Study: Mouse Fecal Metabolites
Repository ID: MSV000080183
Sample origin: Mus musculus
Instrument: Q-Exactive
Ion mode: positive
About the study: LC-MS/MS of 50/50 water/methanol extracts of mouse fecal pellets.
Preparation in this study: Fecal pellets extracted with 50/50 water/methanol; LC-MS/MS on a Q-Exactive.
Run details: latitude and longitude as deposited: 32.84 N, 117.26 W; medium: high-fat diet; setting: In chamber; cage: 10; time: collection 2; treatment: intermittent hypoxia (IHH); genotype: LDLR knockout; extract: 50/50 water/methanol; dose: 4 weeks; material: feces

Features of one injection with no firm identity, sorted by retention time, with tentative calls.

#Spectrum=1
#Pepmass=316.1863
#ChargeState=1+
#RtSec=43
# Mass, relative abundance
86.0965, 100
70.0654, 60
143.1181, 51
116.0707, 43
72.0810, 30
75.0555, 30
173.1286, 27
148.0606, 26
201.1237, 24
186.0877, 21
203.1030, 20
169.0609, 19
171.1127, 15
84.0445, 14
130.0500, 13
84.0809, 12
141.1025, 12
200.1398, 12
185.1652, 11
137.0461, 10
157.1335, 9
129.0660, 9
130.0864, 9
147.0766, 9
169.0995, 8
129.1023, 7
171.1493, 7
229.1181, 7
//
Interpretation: Best ion formula, uncertain: C14H26N3O5+. Class: Carboxylic acids and derivatives.
Structure candidates for C14H25N3O5 [M+H]+, most likely first: Leu-Ser-Pro, CC(C)CC(N)C(=O)NC(CO)C(=O)N1CCCC1C(=O)O (0.22); Ser-Leu-Pro, CC(C)CC(NC(=O)C(N)CO)C(=O)N1CCCC1C(=O)O (0.13); Ser-Ile-Pro, CCC(C)C(NC(=O)C(N)CO)C(=O)N1CCCC1C(=O)O (0.05); none of these (0.60)
Fragment ions: m/z 229.1181 C10H17N2O4+; m/z 203.1030 C8H15N2O4+; m/z 201.1237 C9H17N2O3+; m/z 200.1398 C9H18N3O2+; m/z 186.0877 C7H12N3O3+; m/z 185.1652 C10H21N2O+; m/z 173.1286 C8H17N2O2+; m/z 171.1493 C9H19N2O+; m/z 171.1127 C8H15N2O2+; m/z 169.0609 C7H9N2O3+; m/z 157.1335 C8H17N2O+; m/z 148.0606 C5H10NO4+; m/z 147.0766 C5H11N2O3+; m/z 143.1181 C7H15N2O+; m/z 141.1025 C7H13N2O+; m/z 130.0864 C6H12NO2+; m/z 130.0500 C5H8NO3+; m/z 129.1023 C6H13N2O+; m/z 129.0660 C5H9N2O2+; m/z 116.0707 C5H10NO2+; m/z 86.0965 C5H12N+; m/z 84.0809 C5H10N+; m/z 84.0445 C4H6NO+; m/z 75.0555 C2H7N2O+; m/z 72.0810 C4H10N+; m/z 70.0654 C4H8N+

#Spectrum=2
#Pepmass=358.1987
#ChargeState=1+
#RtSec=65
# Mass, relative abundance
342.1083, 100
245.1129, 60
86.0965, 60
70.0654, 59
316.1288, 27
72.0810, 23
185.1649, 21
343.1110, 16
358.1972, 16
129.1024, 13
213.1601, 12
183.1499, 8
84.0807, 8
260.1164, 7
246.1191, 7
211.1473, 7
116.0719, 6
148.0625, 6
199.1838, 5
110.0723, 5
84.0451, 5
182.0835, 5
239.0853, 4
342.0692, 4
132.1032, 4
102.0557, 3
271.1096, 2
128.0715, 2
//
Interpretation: Likely formula C16H27N3O6 ([M+H]+, ion C16H28N3O6+).
Fragment ions: m/z 358.1972 precursor; m/z 245.1129 C10H17N2O5+; m/z 213.1601 C11H21N2O2+; m/z 185.1649 C10H21N2O+; m/z 183.1499 C10H19N2O+; m/z 129.1024 C6H13N2O+; m/z 110.0723 C5H8N3+; m/z 86.0965 C5H12N+; m/z 84.0807 C5H10N+; m/z 84.0451 C4H6NO+; m/z 72.0810 C4H10N+; m/z 70.0654 C4H8N+

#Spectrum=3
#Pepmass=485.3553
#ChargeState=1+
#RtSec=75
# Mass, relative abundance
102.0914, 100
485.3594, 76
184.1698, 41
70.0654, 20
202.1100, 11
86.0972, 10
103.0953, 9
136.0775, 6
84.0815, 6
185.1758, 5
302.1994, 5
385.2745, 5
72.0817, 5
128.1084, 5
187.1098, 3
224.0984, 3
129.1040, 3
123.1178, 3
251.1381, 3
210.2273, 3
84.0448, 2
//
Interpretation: [M+H]+ of C26H48N2O6; a weak lead is CC1(C)CC(OC(=O)CCC(=O)OC2CC(C)(C)N(CCO)C(C)(C)C2)CC(C)(C)N1CCO or something close to it.
Structure candidates for C26H48N2O6 [M+H]+, most likely first: CC1(C)CC(OC(=O)CCC(=O)OC2CC(C)(C)N(CCO)C(C)(C)C2)CC(C)(C)N1CCO (0.37); CCON1C(C)(C)CC(OC(=O)CCC(=O)OC2CC(C)(C)N(OCC)C(C)(C)C2)CC1(C)C (0.05); none of these (0.58)
Fragment ions: m/z 485.3594 precursor; m/z 385.2745 C25H37O3+; m/z 202.1100 C12H14N2O+•; m/z 184.1698 C11H22NO+; m/z 102.0914 C5H12NO+; m/z 86.0972 C5H12N+; m/z 84.0815 C5H10N+; m/z 72.0817 C4H10N+; m/z 70.0654 C4H8N+

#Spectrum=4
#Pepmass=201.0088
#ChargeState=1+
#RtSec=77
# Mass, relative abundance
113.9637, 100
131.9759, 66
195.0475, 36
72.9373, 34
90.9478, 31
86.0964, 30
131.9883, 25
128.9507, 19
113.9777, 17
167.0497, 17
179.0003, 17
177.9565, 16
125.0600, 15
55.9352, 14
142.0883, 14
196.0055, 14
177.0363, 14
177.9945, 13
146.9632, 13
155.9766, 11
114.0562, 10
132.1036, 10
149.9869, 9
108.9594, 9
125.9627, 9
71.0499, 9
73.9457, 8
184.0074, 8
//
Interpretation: Reads as inorganic or metal-containing ion.

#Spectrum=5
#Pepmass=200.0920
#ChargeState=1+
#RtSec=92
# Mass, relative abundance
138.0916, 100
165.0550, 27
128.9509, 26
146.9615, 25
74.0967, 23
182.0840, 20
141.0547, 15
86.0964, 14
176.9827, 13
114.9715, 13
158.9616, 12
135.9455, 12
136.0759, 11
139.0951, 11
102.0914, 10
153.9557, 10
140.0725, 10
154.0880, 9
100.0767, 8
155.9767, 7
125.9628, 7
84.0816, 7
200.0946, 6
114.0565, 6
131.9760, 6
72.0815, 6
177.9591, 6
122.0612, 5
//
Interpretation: Best ion formula, uncertain: C9H14NO4+. This ion alone may not settle the call.
Fragment ions: m/z 165.0550 C9H9O3+; m/z 141.0547 C7H9O3+; m/z 138.0916 C8H12NO+; m/z 136.0759 C8H10NO+; m/z 122.0612 C7H8NO+; m/z 102.0914 C5H12NO+; m/z 100.0767 C5H10NO+; m/z 86.0964 C5H12N+; m/z 84.0816 C5H10N+; m/z 72.0815 C4H10N+

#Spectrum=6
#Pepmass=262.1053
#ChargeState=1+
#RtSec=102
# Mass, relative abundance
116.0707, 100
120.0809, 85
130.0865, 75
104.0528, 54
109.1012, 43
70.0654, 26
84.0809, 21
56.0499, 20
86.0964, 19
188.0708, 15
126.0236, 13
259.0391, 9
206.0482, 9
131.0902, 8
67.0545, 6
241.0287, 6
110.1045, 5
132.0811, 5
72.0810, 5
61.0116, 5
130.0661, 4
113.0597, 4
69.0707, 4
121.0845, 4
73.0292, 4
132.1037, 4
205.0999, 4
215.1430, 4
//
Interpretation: Best ion formula, uncertain: C12H17NNaO4+. This ion alone may not settle the call.
Fragment ions: m/z 188.0708 C11H10NO2+; m/z 132.0811 C9H10N+; m/z 130.0865 C6H12NO2+; m/z 130.0661 C9H8N+; m/z 120.0809 C8H10N+; m/z 116.0707 C5H10NO2+; m/z 113.0597 C6H9O2+; m/z 109.1012 C8H13+; m/z 86.0964 C5H12N+; m/z 84.0809 C5H10N+; m/z 72.0810 C4H10N+; m/z 70.0654 C4H8N+; m/z 69.0707 C5H9+; m/z 67.0545 C5H7+; m/z 56.0499 C3H6N+

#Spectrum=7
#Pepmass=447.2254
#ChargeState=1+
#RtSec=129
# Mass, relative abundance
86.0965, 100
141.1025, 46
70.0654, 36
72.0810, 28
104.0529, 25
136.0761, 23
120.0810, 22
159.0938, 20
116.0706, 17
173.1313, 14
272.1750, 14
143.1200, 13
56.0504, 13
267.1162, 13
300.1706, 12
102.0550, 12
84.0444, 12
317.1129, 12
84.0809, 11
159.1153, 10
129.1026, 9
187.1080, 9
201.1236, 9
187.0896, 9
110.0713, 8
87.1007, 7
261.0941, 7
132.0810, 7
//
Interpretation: [M+H]+ of C22H30N4O6; a weak lead is CCC(C)C(N)C(=O)NC(Cc1c[nH]c2ccccc12)C(=O)NC(CCC(=O)O)C(=O)O or something close to it. Class: Polypeptides.
Structure candidates for C22H30N4O6 [M+H]+, most likely first: CCC(C)C(N)C(=O)NC(Cc1c[nH]c2ccccc12)C(=O)NC(CCC(=O)O)C(=O)O (0.32); CC(C)CC(N)C(=O)NC(Cc1c[nH]c2ccccc12)C(=O)NC(CCC(=O)O)C(=O)O (0.05); none of these (0.63)
Fragment ions: m/z 317.1129 C16H17N2O5+; m/z 300.1706 C17H22N3O2+; m/z 272.1750 C16H22N3O+; m/z 201.1236 C9H17N2O3+; m/z 187.1080 C8H15N2O3+; m/z 141.1025 C7H13N2O+; m/z 136.0761 C8H10NO+; m/z 132.0810 C9H10N+; m/z 129.1026 C6H13N2O+; m/z 120.0810 C8H10N+; m/z 116.0706 C5H10NO2+; m/z 110.0713 C5H8N3+; m/z 102.0550 C4H8NO2+; m/z 86.0965 C5H12N+; m/z 84.0809 C5H10N+; m/z 84.0444 C4H6NO+; m/z 72.0810 C4H10N+; m/z 70.0654 C4H8N+; m/z 56.0504 C3H6N+

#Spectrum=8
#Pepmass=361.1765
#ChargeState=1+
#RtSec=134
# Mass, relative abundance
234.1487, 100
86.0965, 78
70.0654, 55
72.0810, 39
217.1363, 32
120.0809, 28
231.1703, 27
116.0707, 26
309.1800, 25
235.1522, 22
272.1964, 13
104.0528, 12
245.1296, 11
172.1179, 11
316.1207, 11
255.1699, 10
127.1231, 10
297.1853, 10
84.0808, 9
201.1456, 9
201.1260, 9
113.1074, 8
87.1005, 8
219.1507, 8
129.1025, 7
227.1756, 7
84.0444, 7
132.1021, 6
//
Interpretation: Fragments with one fitting formula: 127.1231 C7H15N2+, 120.0809 C8H10N+, 116.0707 C5H10NO2+, 113.1074 C6H13N2+, 86.0965 C5H12N+, 84.0808 C5H10N+, 84.0444 C4H6NO+, 72.0810 C4H10N+, 70.0654 C4H8N+. Often a marker: 120.0809 (phenylalanine immonium), 86.0965 (leucine or isoleucine immonium), 70.0654 (proline immonium); isomers are possible.
